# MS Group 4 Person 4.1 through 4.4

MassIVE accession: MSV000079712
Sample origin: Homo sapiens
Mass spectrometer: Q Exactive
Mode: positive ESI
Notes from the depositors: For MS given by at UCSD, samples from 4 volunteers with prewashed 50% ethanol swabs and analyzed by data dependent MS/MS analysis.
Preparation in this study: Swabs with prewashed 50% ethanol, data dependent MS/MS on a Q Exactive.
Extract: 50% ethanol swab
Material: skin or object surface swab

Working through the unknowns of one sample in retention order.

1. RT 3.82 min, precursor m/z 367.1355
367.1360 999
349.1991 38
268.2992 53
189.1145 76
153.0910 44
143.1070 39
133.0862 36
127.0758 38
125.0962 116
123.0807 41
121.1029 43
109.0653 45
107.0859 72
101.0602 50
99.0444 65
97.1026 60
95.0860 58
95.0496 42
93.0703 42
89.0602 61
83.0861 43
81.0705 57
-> Best ion formula, uncertain: C16H24NaO8+. (p = 0.57).
Annotated peaks: 81.0705 C6H9+; 83.0861 C6H11+; 89.0602 C4H9O2+; 93.0703 C7H9+; 95.0496 C6H7O+; 95.0860 C7H11+; 99.0444 C5H7O2+; 101.0602 C5H9O2+; 107.0859 C8H11+; 109.0653 C7H9O+; 123.0807 C8H11O+; 125.0962 C8H13O+; 127.0758 C7H11O2+; 143.1070 C8H15O2+; 153.0910 C9H13O2+; 367.1360 C16H24NaO8+ precursor

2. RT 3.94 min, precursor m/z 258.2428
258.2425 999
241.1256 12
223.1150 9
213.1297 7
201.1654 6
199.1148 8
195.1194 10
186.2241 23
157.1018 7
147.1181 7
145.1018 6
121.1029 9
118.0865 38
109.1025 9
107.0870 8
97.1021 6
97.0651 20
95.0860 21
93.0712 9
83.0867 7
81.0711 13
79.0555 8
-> Ion formula C15H32NO2+; adduct and structure open.

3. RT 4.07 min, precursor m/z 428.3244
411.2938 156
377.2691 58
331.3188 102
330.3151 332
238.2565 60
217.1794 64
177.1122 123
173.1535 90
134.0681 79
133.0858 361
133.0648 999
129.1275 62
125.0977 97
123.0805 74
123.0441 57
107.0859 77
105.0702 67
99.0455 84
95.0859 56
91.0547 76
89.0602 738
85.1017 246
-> Fragments with one fitting formula: 129.1275 C8H17O+, 123.0805 C8H11O+, 123.0441 C7H7O2+, 107.0859 C8H11+, 105.0702 C8H9+, 95.0859 C7H11+, 91.0547 C7H7+, 89.0602 C4H9O2+, 85.1017 C6H13+. Commonly read as 89.0602 (polyethylene glycol unit), though other structures fit.
